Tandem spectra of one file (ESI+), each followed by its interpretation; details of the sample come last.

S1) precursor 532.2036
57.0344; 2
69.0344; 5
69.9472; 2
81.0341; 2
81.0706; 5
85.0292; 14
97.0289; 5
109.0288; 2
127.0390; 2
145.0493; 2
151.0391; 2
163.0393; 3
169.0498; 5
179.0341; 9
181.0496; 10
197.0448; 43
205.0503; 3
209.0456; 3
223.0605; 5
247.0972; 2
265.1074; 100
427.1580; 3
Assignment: C23H34NO13+; most likely C23H30O13 as [M+NH4]+. No structure assigned. CE 27.5.
Peak assignments: 69.0344 C4H5O+; 81.0706 C6H9+; 85.0292 C4H5O2+; 97.0289 C5H5O2+; 169.0498 C8H9O4+; 179.0341 C9H7O4+; 181.0496 C9H9O4+; 197.0448 C9H9O5+; 223.0605 C11H11O5+; 265.1074 C14H17O5+

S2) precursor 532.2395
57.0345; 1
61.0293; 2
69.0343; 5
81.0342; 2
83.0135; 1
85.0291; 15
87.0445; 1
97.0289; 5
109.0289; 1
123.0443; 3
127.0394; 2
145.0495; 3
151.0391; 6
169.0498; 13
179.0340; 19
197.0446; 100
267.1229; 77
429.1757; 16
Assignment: Candidate ion formulas, none certain: C24H38NO12+ 0.89; C25H42NO7S2+ 0.10. The first would be C24H34O12 as [M+NH4]+. Assuming C24H38NO12+: fragment formulas: 429.1757 C20H29O10+, 267.1229 C14H19O5+, 197.0446 C9H9O5+, 179.0340 C9H7O4+, 169.0498 C8H9O4+, 151.0391 C8H7O3+, 97.0289 C5H5O2+, 85.0291 C4H5O2+, 69.0343 C4H5O+. CE 27.5.

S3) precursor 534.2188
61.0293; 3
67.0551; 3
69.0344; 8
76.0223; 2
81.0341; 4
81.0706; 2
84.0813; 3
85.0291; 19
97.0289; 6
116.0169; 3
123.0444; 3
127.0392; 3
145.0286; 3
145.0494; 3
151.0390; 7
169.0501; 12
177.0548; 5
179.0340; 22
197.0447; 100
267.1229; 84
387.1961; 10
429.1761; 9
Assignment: Candidate ion formulas, none certain: C23H36NO13+ 0.88. The first would be C23H32O13 as [M+NH4]+. Assuming C23H36NO13+: peaks explained: 429.1761 C20H29O10+, 267.1229 C14H19O5+, 197.0447 C9H9O5+, 179.0340 C9H7O4+, 177.0548 C10H9O3+, 169.0501 C8H9O4+, 151.0390 C8H7O3+, 97.0289 C5H5O2+, 85.0291 C4H5O2+, 69.0344 C4H5O+. CE 27.5.

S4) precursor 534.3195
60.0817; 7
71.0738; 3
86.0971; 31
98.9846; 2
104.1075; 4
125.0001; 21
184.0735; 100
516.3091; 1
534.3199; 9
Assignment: Probably PC 18:2, C26H48NO8P, as [M+H]+. CE 27.5.
Peak assignments: 60.0817 C3H10N+; 86.0971 C5H12N+; 104.1075 C5H14NO+; 125.0001 C2H6O4P+; 184.0735 C5H15NO4P+; 534.3199 C26H49NO8P+ (precursor)

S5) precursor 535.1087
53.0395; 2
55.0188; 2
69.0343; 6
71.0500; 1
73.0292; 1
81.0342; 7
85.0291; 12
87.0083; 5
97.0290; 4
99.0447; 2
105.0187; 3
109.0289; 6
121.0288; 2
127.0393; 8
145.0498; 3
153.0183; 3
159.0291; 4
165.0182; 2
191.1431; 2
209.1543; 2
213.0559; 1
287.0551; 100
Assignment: [M+H]+ of C24H22O14; probably UNII-Y21Y84KXUM, O=C(O)CC(=O)OCC1OC(Oc2c(-c3ccc(O)cc3)oc3cc(O)cc(O)c3c2=O)C(O)C(O)C1O or a near isomer. Class: Flavonoids. CE 27.5.
Candidates for C24H22O14 [M+H]+, with the chance of each: UNII-Y21Y84KXUM, O=C(O)CC(=O)OCC1OC(Oc2c(-c3ccc(O)cc3)oc3cc(O)cc(O)c3c2=O)C(O)C(O)C1O, p=75%; not listed, p=25%
Peak assignments: 69.0343 C4H5O+; 81.0342 C5H5O+; 85.0291 C4H5O2+; 87.0083 C3H3O3+; 97.0290 C5H5O2+; 109.0289 C6H5O2+; 127.0393 C6H7O3+; 159.0291 C6H7O5+; 287.0551 C15H11O6+

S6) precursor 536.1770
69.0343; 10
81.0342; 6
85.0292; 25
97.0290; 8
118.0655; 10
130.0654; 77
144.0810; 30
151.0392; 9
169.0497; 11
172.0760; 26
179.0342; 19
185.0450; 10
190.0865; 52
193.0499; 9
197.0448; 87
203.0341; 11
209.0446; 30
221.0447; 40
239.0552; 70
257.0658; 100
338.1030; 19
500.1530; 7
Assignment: Best ion formula, uncertain: C25H30NO12+. CE 27.5.
Peak assignments: 69.0343 C4H5O+; 81.0342 C5H5O+; 85.0292 C4H5O2+; 97.0290 C5H5O2+; 151.0392 C8H7O3+; 169.0497 C8H9O4+; 172.0760 C11H10NO+; 179.0342 C9H7O4+; 185.0450 C8H9O5+; 190.0865 C11H12NO2+; 193.0499 C10H9O4+; 197.0448 C9H9O5+; 203.0341 C11H7O4+; 209.0446 C10H9O5+; 221.0447 C11H9O5+; 239.0552 C11H11O6+; 257.0658 C11H13O7+; 338.1030 C19H16NO5+

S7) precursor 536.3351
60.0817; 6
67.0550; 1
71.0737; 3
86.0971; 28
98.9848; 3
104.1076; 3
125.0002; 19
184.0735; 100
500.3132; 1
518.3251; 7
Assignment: C26H51NO8P+; most likely C26H50NO8P as [M+H]+. No structure assigned. Class: Glycerophospholipids. CE 27.5.
Peak assignments: 60.0817 C3H10N+; 86.0971 C5H12N+; 125.0002 C2H6O4P+; 184.0735 C5H15NO4P+; 518.3251 C26H49NO7P+

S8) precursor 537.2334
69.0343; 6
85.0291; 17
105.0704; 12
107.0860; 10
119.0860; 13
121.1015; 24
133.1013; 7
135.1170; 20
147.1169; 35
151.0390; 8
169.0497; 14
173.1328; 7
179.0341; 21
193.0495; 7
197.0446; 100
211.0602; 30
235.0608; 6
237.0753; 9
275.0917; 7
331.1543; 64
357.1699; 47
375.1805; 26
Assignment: Best ion formula, uncertain: C27H37O11+. CE 27.5.
Peak assignments: 69.0343 C4H5O+; 85.0291 C4H5O2+; 105.0704 C8H9+; 107.0860 C8H11+; 119.0860 C9H11+; 121.1015 C9H13+; 133.1013 C10H13+; 135.1170 C10H15+; 147.1169 C11H15+; 151.0390 C8H7O3+; 169.0497 C8H9O4+; 173.1328 C13H17+; 179.0341 C9H7O4+; 193.0495 C10H9O4+; 197.0446 C9H9O5+; 211.0602 C10H11O5+; 235.0608 C12H11O5+; 237.0753 C12H13O5+; 275.0917 C15H15O5+; 331.1543 C19H23O5+; 357.1699 C21H25O5+; 375.1805 C21H27O6+

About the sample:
Source given for the study: Pleuropterus multiflorus
Mass spectrometer: Q Exactive
Data set: Reference metabolome of Pleuropterus multiflorus, several tissues, redundant spectra removed
